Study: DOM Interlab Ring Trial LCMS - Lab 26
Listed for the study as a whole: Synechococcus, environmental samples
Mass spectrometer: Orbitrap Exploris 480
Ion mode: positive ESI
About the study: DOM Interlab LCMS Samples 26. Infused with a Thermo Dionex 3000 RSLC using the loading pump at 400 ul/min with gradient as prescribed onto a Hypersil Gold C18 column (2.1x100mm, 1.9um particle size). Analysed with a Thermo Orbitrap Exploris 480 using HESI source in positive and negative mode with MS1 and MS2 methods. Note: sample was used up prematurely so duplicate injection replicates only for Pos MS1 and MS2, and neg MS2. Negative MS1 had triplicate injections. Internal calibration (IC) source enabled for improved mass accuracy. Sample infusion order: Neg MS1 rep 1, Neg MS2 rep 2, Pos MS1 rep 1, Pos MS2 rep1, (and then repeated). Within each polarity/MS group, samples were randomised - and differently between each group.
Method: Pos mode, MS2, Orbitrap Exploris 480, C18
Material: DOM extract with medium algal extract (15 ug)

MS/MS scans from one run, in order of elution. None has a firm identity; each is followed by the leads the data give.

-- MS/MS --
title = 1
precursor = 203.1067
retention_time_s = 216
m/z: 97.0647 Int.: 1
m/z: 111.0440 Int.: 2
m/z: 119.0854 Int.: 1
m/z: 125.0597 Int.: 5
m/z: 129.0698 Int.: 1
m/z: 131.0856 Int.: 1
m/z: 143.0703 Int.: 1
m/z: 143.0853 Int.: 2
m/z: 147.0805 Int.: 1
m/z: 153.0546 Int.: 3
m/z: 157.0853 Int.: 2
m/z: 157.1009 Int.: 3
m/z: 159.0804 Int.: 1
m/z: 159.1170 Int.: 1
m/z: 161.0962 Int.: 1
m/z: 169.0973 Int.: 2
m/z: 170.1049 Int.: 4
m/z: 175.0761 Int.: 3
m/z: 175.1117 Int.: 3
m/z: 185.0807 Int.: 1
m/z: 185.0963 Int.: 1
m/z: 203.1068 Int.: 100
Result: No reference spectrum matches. No confident formula. Neutral losses: CO to 175.1117, C2H4 to 175.0761, CH2O2 to 157.1009, C6H6 to 125.0597. Low-mass fragments fit 159.1170 C12H15+, 157.1009 C12H13+, 143.0853 C11H11+, 131.0856 C10H11+, 129.0698 C10H9+, 125.0597 C7H9O2+, 119.0854 C9H11+, 111.0440 C6H7O2+, 97.0647 C6H9O+.

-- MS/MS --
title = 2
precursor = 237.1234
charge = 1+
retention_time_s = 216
m/z: 59.0491 Int.: 10 C3H7O+ loss of C9H10N2O2
m/z: 103.0752 Int.: 5 C5H11O2+ loss of C7H6N2O
m/z: 120.0807 Int.: 92 C8H10N+ loss of C4H7NO3
m/z: 121.0648 Int.: 3
m/z: 163.0753 Int.: 6 C10H11O2+ loss of C2H6N2O
m/z: 177.1022 Int.: 53 C10H13N2O+ loss of C2H4O2
m/z: 180.1019 Int.: 100 C10H14NO2+ loss of C2H3NO
m/z: 191.0713 Int.: 2
m/z: 191.1067 Int.: 3
m/z: 202.0777 Int.: 14
m/z: 203.0854 Int.: 3
m/z: 205.0956 Int.: 4
m/z: 219.1014 Int.: 3
m/z: 219.1132 Int.: 2
m/z: 237.1239 Int.: 21 C12H17N2O3+ precursor
Result: [M+H]+ of C12H16N2O3; probably methyl (2S)-2-[(2-aminoacetyl)amino]-3-phenylpropanoate, COC(=O)C(Cc1ccccc1)NC(=O)CN or a near isomer. Class: Carboxylic acids and derivatives.
Possible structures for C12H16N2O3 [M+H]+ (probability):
methyl (2S)-2-[(2-aminoacetyl)amino]-3-phenylpropanoate, COC(=O)C(Cc1ccccc1)NC(=O)CN, p=0.73
none of these, p=0.27

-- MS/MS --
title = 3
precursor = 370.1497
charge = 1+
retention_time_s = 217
m/z: 86.0965 Int.: 8 C5H12N+
m/z: 202.0777 Int.: 100
m/z: 203.0849 Int.: 19
m/z: 246.1131 Int.: 8 C14H16NO3+ loss of C3H8O5
m/z: 292.0825 Int.: 9 C14H14NO6+ loss of C3H10O2
m/z: 292.1183 Int.: 14 C15H18NO5+ loss of C2H6O3
m/z: 296.1493 Int.: 8 C15H22NO5+ loss of C2H2O3
m/z: 306.0995 Int.: 9
m/z: 306.1350 Int.: 9
m/z: 320.0781 Int.: 8
m/z: 320.1130 Int.: 17 C16H18NO6+ loss of CH6O2
m/z: 324.1087 Int.: 9 C15H18NO7+ loss of C2H6O
m/z: 324.1447 Int.: 16 C16H22NO6+ loss of CH2O2
m/z: 325.0267 Int.: 8
m/z: 334.1306 Int.: 12
m/z: 335.1132 Int.: 9 C17H19O7+ loss of H2O + NH3
m/z: 338.0886 Int.: 11
m/z: 338.1228 Int.: 22 C16H20NO7+ loss of CH4O
m/z: 352.1035 Int.: 12
m/z: 352.1396 Int.: 29 C17H22NO7+ loss of H2O
m/z: 353.1244 Int.: 11
m/z: 370.1487 Int.: 81 C17H24NO8+ precursor
Result: Best ion formula, uncertain: C17H24NO8+.

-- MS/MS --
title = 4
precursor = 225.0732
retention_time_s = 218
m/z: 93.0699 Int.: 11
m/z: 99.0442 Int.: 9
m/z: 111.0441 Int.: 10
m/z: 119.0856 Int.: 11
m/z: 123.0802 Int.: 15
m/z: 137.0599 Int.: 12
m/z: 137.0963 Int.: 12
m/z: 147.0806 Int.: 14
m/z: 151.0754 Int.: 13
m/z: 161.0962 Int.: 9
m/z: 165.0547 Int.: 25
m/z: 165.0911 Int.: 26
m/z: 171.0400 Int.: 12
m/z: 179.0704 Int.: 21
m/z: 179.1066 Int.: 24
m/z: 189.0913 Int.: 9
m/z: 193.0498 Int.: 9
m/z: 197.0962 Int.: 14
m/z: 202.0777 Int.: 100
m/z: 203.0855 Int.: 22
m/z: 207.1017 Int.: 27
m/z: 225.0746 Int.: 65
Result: Best ion formula, uncertain: C9H14NaO5+.

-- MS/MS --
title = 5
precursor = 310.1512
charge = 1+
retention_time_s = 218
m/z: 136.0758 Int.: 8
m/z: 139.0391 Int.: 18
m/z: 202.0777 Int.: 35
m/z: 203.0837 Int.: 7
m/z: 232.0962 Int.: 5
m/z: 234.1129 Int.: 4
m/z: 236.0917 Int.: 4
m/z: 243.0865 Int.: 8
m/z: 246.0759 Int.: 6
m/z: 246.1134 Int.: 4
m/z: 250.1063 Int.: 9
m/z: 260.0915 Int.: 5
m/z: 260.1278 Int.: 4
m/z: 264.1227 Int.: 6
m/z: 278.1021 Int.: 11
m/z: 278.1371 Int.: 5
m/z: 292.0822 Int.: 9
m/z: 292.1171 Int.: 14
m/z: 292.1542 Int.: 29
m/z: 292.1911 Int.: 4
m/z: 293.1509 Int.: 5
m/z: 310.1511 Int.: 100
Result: Reads as calcium adduct ion (CaC15H28NOS+).

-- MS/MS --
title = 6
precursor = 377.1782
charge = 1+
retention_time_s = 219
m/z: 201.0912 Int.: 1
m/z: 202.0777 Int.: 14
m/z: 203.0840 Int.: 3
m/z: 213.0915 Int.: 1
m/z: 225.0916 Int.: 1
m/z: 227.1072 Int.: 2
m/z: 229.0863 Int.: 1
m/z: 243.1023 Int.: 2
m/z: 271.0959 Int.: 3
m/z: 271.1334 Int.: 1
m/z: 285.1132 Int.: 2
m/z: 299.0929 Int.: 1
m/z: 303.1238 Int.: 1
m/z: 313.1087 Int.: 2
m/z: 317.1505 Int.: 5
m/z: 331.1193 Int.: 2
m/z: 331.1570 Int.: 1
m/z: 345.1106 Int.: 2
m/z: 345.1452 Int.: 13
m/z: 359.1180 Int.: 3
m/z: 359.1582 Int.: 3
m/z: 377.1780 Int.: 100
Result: Ion formula C15H30NaO9+; adduct and structure open. This ion alone may not settle the call.

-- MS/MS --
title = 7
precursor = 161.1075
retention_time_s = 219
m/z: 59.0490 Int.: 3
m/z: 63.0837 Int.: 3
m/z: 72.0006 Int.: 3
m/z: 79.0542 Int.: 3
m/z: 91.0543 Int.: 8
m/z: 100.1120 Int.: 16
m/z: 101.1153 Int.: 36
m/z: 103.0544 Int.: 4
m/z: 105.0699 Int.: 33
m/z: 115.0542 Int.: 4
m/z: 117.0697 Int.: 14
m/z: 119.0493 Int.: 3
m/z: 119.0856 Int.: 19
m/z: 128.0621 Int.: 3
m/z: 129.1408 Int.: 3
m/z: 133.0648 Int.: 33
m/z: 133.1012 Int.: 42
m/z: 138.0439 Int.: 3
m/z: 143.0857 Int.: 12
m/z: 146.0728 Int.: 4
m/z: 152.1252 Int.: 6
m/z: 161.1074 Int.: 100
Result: Ion formula C10H13N2+; adduct and structure open.

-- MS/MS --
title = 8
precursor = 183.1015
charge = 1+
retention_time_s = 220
m/z: 81.0699 Int.: 7 C6H9+ loss of C4H6O3
m/z: 95.0492 Int.: 16 C6H7O+ loss of C4H8O2
m/z: 95.0855 Int.: 20 C7H11+ loss of C3H4O3
m/z: 99.0440 Int.: 25 C5H7O2+ loss of C5H8O
m/z: 109.0647 Int.: 12 C7H9O+ loss of C3H6O2
m/z: 109.1015 Int.: 8 C8H13+ loss of C2H2O3
m/z: 113.9637 Int.: 39
m/z: 119.0857 Int.: 11 C9H11+ loss of CH2O2 + H2O
m/z: 123.0441 Int.: 20 C7H7O2+ loss of C3H8O
m/z: 123.0805 Int.: 54 C8H11O+ loss of C2H4O2
m/z: 125.0597 Int.: 8 C7H9O2+ loss of C3H6O
m/z: 131.9744 Int.: 18
m/z: 137.0596 Int.: 10 C8H9O2+ loss of C2H6O
m/z: 137.0962 Int.: 35 C9H13O+ loss of CH2O2
m/z: 141.9587 Int.: 23
m/z: 151.0390 Int.: 19
m/z: 155.0854 Int.: 16
m/z: 155.1068 Int.: 11 C9H15O2+ loss of CO
m/z: 159.9692 Int.: 26
m/z: 165.0910 Int.: 60 C10H13O2+ loss of H2O
m/z: 169.0495 Int.: 11
m/z: 183.1017 Int.: 100 C10H15O3+ precursor
Result: C10H15O3+; most likely C10H14O3 as [M+H]+. No structure assigned.

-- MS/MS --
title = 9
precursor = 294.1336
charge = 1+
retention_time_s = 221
m/z: 120.0809 Int.: 18 C8H10N+ loss of C7H10O5
m/z: 180.1022 Int.: 21 C10H14NO2+ loss of C5H6O3
m/z: 188.0709 Int.: 7 C11H10NO2+ loss of C4H10O3
m/z: 202.0777 Int.: 26
m/z: 203.0843 Int.: 6
m/z: 216.1016 Int.: 3 C13H14NO2+ loss of C2H6O3
m/z: 220.0968 Int.: 5 C12H14NO3+ loss of C3H6O2
m/z: 220.1333 Int.: 4 C13H18NO2+ loss of C2H2O3
m/z: 230.0812 Int.: 6 C13H12NO3+ loss of C2H8O2
m/z: 234.0761 Int.: 3
m/z: 234.1120 Int.: 7 C13H16NO3+ loss of C2H4O2
m/z: 237.1233 Int.: 3
m/z: 244.0969 Int.: 3
m/z: 248.0911 Int.: 5 C13H14NO4+ loss of C2H6O
m/z: 248.1280 Int.: 6 C14H18NO3+ loss of CH2O2
m/z: 262.0716 Int.: 4
m/z: 262.1075 Int.: 73 C14H16NO4+ loss of CH4O
m/z: 262.1442 Int.: 3
m/z: 276.0872 Int.: 6
m/z: 276.1226 Int.: 7 C15H18NO4+ loss of H2O
m/z: 276.1586 Int.: 4
m/z: 294.1338 Int.: 100 C15H20NO5+ precursor
Result: C15H20NO5+; most likely C15H19NO5 as [M+H]+. No structure assigned.

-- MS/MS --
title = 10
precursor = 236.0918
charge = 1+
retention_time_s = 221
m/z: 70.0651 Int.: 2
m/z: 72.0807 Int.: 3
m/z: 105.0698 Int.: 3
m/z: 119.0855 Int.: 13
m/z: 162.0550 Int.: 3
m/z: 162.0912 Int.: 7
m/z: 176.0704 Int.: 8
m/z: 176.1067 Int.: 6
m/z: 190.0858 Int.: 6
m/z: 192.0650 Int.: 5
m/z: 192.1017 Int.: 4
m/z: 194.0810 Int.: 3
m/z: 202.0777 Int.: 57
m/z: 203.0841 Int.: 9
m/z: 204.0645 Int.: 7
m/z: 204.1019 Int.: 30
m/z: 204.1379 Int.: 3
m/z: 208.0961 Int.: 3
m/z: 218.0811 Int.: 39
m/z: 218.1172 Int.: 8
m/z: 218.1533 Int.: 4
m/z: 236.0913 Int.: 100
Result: Best ion formula, uncertain: C12H14NO4+.

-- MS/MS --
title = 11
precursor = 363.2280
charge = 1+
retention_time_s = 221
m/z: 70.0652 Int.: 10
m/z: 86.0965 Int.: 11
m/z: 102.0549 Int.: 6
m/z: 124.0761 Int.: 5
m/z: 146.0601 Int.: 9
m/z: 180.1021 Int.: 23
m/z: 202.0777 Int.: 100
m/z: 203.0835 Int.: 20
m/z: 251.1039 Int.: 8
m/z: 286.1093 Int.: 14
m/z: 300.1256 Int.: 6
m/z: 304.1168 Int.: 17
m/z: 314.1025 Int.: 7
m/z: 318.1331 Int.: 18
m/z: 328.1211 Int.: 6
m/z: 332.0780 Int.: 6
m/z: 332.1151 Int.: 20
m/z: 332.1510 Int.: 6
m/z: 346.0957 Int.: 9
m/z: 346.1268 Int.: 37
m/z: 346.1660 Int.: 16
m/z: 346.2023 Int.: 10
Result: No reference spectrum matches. No confident formula. Neutral losses: NH3 to 346.2023. Low-mass fragments fit 124.0761 C7H10NO+, 102.0549 C4H8NO2+, 86.0965 C5H12N+, 70.0652 C4H8N+.

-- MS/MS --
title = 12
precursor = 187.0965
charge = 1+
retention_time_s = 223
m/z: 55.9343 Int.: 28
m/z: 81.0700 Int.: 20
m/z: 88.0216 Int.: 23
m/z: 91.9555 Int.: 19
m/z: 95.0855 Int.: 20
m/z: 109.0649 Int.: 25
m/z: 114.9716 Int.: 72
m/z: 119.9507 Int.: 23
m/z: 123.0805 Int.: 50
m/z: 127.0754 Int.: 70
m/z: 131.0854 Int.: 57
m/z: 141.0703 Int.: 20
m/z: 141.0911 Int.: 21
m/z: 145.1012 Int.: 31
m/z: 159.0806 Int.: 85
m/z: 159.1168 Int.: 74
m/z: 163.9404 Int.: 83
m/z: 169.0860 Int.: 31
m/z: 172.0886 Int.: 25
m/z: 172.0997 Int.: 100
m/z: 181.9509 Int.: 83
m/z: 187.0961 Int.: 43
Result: C9H15O4+; most likely C9H14O4 as [M+H]+. No structure assigned.

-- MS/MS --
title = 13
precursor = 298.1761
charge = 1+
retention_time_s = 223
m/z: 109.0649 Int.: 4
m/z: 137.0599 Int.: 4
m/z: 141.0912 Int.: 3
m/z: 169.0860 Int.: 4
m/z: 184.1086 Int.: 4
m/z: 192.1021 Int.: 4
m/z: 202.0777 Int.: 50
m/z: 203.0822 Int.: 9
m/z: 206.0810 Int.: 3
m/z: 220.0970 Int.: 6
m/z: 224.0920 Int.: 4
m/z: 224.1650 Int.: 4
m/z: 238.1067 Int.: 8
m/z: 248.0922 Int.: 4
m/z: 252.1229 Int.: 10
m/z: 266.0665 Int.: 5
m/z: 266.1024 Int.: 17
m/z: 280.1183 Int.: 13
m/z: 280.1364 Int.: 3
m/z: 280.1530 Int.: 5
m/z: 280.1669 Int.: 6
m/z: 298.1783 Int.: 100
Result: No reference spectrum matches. No confident formula. Low-mass fragments fit 169.0860 C9H13O3+, 141.0912 C8H13O2+, 137.0599 C8H9O2+, 109.0649 C7H9O+.

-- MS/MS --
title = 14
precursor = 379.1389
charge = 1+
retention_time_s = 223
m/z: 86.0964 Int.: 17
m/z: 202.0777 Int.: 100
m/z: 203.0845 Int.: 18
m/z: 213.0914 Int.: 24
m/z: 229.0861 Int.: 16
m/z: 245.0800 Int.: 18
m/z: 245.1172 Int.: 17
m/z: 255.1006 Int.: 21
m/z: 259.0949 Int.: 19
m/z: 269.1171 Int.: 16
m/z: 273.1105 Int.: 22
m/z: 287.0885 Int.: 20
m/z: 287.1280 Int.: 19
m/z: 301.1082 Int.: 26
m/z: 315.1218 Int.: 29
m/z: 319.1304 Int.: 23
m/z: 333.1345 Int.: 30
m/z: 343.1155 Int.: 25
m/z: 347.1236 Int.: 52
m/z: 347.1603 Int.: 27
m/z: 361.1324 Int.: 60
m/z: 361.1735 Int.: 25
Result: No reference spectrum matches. No confident formula. Neutral losses: CH2O2 to 333.1345, CH2O2 + H2O to 315.1218. Low-mass fragments fit 86.0964 C5H12N+. Possible markers: 86.0964 (leucine or isoleucine immonium).

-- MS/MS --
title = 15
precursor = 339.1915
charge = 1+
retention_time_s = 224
m/z: 202.0777 Int.: 2
m/z: 251.1390 Int.: 12 C13H19N2O3+ loss of C4H8O2
m/z: 255.0980 Int.: 1
m/z: 264.1469 Int.: 1
m/z: 265.1548 Int.: 3 C14H21N2O3+ loss of C3H6O2
m/z: 275.1273 Int.: 1
m/z: 279.1369 Int.: 1
m/z: 293.1535 Int.: 1
m/z: 307.1299 Int.: 2
m/z: 309.1445 Int.: 3 C15H21N2O5+ loss of C2H6
m/z: 321.0966 Int.: 1
m/z: 321.1454 Int.: 1
m/z: 322.1294 Int.: 1
m/z: 324.1681 Int.: 24 C16H24N2O5+•
m/z: 339.1915 Int.: 100 C17H27N2O5+ precursor
Result: Best ion formula, uncertain: C17H27N2O5+.

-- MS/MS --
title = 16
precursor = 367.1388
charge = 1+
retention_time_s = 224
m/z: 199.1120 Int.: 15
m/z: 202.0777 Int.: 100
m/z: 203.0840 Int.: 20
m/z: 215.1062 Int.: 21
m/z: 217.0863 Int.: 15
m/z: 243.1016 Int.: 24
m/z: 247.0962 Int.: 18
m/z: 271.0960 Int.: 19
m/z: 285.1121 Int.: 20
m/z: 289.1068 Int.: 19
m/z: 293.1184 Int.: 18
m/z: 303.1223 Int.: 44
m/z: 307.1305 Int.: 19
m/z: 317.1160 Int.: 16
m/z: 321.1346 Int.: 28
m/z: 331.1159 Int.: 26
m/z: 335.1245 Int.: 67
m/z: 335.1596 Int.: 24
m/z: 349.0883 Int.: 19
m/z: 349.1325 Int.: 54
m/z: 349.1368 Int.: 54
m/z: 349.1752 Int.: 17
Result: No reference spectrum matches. No confident formula. Neutral losses: CH2O2 + H2O to 303.1223.

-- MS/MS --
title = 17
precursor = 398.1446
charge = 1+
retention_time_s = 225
m/z: 70.0653 Int.: 7 C4H8N+
m/z: 202.0777 Int.: 100
m/z: 203.0848 Int.: 20
m/z: 274.1077 Int.: 8 C15H16NO4+ loss of C3H8O5
m/z: 302.1039 Int.: 10
m/z: 302.1401 Int.: 9
m/z: 306.0985 Int.: 10
m/z: 320.1122 Int.: 25 C16H18NO6+ loss of C2H6O3
m/z: 334.1306 Int.: 12
m/z: 335.1122 Int.: 8 C17H19O7+ loss of CH5NO2
m/z: 338.1230 Int.: 17 C16H20NO7+ loss of C2H4O2
m/z: 348.1065 Int.: 20
m/z: 352.1403 Int.: 14
m/z: 362.1268 Int.: 14
m/z: 363.1442 Int.: 8
m/z: 366.1192 Int.: 33 C17H20NO8+ loss of CH4O
m/z: 366.1582 Int.: 8
m/z: 380.1020 Int.: 7
m/z: 380.1351 Int.: 46
m/z: 380.1712 Int.: 19
m/z: 381.1180 Int.: 8 C18H21O9+ loss of NH3
m/z: 398.1447 Int.: 72 C18H24NO9+ precursor
Result: C18H24NO9+; most likely C18H23NO9 as [M+H]+. No structure assigned.

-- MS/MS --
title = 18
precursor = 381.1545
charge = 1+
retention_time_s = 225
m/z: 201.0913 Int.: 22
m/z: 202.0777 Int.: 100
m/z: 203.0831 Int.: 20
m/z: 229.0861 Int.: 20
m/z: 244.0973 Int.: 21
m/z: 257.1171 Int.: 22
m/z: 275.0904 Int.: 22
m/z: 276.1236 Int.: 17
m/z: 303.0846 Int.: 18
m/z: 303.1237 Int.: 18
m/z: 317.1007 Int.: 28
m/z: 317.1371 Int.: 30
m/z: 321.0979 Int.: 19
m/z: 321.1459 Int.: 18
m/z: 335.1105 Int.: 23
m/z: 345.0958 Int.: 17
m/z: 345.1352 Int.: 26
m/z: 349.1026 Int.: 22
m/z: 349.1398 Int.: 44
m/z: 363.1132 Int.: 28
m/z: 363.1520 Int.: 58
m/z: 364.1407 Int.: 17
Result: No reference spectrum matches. No confident formula. Neutral losses: C6H12O6 to 201.0913.

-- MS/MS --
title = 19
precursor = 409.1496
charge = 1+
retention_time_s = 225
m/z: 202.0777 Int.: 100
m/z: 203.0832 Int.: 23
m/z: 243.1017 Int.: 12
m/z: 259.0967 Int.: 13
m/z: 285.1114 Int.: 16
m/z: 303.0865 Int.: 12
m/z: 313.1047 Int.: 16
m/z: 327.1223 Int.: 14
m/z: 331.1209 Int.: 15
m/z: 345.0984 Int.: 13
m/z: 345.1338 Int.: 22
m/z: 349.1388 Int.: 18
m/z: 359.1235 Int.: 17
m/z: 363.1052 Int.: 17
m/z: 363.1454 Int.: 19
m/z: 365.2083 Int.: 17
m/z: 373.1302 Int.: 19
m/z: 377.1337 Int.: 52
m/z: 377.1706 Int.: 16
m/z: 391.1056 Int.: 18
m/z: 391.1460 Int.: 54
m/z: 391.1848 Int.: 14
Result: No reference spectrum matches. No confident formula. Neutral losses: CH2O2 + H2O to 345.1338.

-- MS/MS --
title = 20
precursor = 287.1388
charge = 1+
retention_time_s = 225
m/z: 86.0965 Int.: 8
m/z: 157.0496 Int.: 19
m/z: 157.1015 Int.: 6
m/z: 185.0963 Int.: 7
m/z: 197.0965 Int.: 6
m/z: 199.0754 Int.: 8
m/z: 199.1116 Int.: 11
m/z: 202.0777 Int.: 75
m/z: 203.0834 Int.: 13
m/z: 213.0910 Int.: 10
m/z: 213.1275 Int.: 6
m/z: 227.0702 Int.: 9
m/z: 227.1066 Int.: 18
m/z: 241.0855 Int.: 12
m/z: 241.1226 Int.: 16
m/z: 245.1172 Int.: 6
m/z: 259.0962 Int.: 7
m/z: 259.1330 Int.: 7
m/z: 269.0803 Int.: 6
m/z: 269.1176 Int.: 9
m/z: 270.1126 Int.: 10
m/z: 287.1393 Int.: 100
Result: Best ion formula, uncertain: C16H19N2O3+.

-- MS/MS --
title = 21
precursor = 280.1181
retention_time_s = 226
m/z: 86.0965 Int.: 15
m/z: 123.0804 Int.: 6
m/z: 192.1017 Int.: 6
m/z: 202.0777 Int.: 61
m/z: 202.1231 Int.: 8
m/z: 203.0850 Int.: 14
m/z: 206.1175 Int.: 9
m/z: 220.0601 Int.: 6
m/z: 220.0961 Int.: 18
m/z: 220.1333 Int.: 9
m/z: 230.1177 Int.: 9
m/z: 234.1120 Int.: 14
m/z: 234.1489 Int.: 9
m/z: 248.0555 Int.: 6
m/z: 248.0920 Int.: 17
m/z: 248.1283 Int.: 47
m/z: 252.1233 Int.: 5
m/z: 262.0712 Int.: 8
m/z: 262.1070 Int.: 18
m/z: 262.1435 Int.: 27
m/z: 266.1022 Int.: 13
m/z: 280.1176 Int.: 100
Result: Best ion formula, uncertain: C14H18NO5+.

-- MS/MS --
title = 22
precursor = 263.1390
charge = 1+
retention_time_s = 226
m/z: 126.0549 Int.: 17 C6H8NO2+ loss of C8H11NO
m/z: 152.0709 Int.: 4 C8H10NO2+ loss of C6H9NO
m/z: 157.1014 Int.: 4 C12H13+ loss of C2H6N2O3
m/z: 161.0964 Int.: 4 C11H13O+ loss of C3H6N2O2
m/z: 162.0916 Int.: 4 C10H12NO+ loss of C4H7NO2
m/z: 175.0754 Int.: 5 C11H11O2+ loss of C3H8N2O
m/z: 175.1124 Int.: 4 C12H15O+ loss of C2H4N2O2
m/z: 189.0911 Int.: 5 C12H13O2+ loss of C2H6N2O
m/z: 202.0777 Int.: 31
m/z: 203.0704 Int.: 7
m/z: 203.0830 Int.: 7
m/z: 203.1070 Int.: 8 C13H15O2+ loss of CH4N2O
m/z: 217.0859 Int.: 9 C13H13O3+ loss of CH6N2
m/z: 217.1223 Int.: 7
m/z: 221.1291 Int.: 4 C12H17N2O2+ loss of C2H2O
m/z: 231.0773 Int.: 3
m/z: 231.1135 Int.: 10 C13H15N2O2+ loss of CH4O
m/z: 235.0957 Int.: 5
m/z: 245.0810 Int.: 4
m/z: 245.1157 Int.: 7
m/z: 246.1125 Int.: 11 C14H16NO3+ loss of NH3
m/z: 263.1399 Int.: 100 C14H19N2O3+ precursor
Result: Best ion formula, uncertain: C14H19N2O3+.
